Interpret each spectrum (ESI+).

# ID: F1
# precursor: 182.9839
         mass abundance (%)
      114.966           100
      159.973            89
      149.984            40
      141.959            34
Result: Likely inorganic or metal-containing ion. This scan alone may not settle the call. Retention 1.4 min.

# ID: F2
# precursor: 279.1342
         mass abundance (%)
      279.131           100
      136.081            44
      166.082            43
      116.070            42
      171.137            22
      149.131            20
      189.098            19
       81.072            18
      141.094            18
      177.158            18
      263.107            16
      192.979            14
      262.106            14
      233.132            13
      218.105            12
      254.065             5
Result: Ion formula probably C14H19N2O4+. This scan alone may not settle the call. Retention 1.2 min.

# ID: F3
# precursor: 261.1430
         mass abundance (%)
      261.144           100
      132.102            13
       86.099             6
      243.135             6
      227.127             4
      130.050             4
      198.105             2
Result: Tentatively gamma-Glutamylleucine, CC(C)CC(NC(=O)CCC(N)C(=O)O)C(=O)O or a related isomer (C11H20N2O5, [M+H]+). This scan alone may not settle the call. Retention 1.4 min.
Fragment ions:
  m/z 261.144 precursor
  m/z 243.135 C11H19N2O4+
  m/z 132.102 C6H14NO2+
  m/z 130.050 C5H8NO3+
Structure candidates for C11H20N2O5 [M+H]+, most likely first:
  0.14 gamma-Glutamylleucine, CC(C)CC(NC(=O)CCC(N)C(=O)O)C(=O)O
  0.08 gamma-Glu-Ile, CCC(C)C(NC(=O)CCC(N)C(=O)O)C(=O)O
  0.03 2-[[(4S)-4-amino-4-carboxybutanoyl]amino]hexanoic acid, CCCCC(NC(=O)CCC(N)C(=O)O)C(=O)O
  0.03 Glu-Leu, CC(C)CC(NC(=O)C(N)CCC(=O)O)C(=O)O
  0.72 not listed

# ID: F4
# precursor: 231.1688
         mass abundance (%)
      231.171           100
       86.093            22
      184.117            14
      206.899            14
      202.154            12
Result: Composition C11H23N2O3+; not identified further. This scan alone may not settle the call. Retention 1.2 min.

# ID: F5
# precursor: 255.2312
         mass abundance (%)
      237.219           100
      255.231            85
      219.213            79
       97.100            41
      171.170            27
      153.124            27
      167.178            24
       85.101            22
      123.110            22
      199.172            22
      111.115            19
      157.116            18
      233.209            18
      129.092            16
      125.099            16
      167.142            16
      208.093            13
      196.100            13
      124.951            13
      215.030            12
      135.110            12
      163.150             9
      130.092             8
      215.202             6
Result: Ion C16H31O2+, likely [M+H]+ of C16H30O2; structure open. Retention 1.4 min.

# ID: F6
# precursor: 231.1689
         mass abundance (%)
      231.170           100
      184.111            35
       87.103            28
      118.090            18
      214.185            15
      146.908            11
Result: Composition C11H23N2O3+; not identified further. This scan alone may not settle the call. Retention 1.2 min.

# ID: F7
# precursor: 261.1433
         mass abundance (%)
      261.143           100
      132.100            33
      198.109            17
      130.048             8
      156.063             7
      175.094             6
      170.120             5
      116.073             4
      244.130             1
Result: Composition C11H21N2O5+; not identified further. This scan alone may not settle the call. Retention 1.4 min.

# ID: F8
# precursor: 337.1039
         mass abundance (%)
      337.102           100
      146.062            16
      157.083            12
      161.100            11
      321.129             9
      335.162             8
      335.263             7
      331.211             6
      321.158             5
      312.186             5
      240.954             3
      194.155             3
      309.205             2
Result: Ion formula probably C18H18NaO5+. Another ion of the same compound would help confirm this. Retention 0.9 min.

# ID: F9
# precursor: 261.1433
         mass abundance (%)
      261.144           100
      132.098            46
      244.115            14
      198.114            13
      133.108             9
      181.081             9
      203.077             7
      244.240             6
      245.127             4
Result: Composition C11H21N2O5+; not identified further. This scan alone may not settle the call. Retention 1.4 min.

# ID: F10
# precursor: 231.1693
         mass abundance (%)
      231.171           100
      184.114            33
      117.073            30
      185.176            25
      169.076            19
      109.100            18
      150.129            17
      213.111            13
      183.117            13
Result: Ion formula probably C11H23N2O3+. This scan alone may not settle the call. Retention 1.5 min.

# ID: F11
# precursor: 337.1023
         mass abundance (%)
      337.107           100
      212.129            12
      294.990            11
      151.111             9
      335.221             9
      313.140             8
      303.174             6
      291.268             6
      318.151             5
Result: Ion formula probably C18H18NaO5+. Another ion of the same compound would help confirm this. Retention 0.9 min.

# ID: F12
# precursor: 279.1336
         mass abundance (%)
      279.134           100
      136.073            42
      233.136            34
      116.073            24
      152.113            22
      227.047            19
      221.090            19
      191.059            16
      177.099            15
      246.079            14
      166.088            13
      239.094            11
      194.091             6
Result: Ion formula probably C14H19N2O4+. This scan alone may not settle the call. Retention 1.3 min.

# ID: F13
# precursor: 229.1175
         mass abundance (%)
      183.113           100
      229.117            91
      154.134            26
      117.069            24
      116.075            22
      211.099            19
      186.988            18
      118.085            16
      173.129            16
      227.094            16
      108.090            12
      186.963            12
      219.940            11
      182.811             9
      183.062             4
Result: Ion C10H17N2O4+, likely [M+H]+ of C10H16N2O4; structure open. Retention 1.4 min.
Fragment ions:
  m/z 229.117 precursor
  m/z 183.113 C9H15N2O2+
  m/z 173.129 C8H17N2O2+
  m/z 118.085 C5H12NO2+
  m/z 117.069 C9H9+

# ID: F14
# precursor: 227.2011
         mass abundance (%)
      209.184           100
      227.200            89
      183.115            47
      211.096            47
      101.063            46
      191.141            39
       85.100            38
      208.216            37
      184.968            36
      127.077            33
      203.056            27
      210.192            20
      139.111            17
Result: Composition C14H27O2+; not identified further. This scan alone may not settle the call. Much of the strong signal is not assigned to this ion. Retention 1.2 min.

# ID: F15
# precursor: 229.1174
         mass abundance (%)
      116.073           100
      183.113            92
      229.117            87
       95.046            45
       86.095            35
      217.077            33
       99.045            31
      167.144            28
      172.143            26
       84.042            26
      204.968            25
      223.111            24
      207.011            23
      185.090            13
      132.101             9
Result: Composition C10H17N2O4+; not identified further. This scan alone may not settle the call. Retention 1.4 min.

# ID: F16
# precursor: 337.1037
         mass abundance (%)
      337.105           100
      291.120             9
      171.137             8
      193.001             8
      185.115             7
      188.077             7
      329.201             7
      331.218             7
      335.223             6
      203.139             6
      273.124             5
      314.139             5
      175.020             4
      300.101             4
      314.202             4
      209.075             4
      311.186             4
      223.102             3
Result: Composition C18H18NaO5+; not identified further. Another ion of the same compound would help confirm this. Retention 0.9 min.

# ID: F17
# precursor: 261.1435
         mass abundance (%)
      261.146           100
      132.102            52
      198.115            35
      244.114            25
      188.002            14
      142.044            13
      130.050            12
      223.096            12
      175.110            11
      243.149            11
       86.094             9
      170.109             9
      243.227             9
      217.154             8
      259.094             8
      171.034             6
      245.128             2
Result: Tentatively gamma-Glutamylleucine, CC(C)CC(NC(=O)CCC(N)C(=O)O)C(=O)O or a related isomer (C11H20N2O5, [M+H]+). Retention 1.4 min.

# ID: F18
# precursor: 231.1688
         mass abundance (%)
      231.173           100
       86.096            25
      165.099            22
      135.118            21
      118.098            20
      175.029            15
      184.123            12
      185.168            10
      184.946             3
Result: By mass alone: 86.096 C5H12N+. Possible markers: 86.096 (leucine or isoleucine immonium). No formula scored well. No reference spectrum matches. Retention 1.6 min.

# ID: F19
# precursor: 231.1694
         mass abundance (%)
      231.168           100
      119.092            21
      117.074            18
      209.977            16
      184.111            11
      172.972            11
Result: Ion formula probably C11H23N2O3+. This scan alone may not settle the call. Retention 1.5 min.

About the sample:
Organism: Homo sapiens
Acquired on: maXis
Preparation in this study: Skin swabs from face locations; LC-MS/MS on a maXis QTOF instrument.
Time: day 14, 84 hours after use
Treatment: Colgate facial cleanser
Material: facial skin swab
Dataset: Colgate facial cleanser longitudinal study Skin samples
Tags: Facial cleanser, skin, temporal
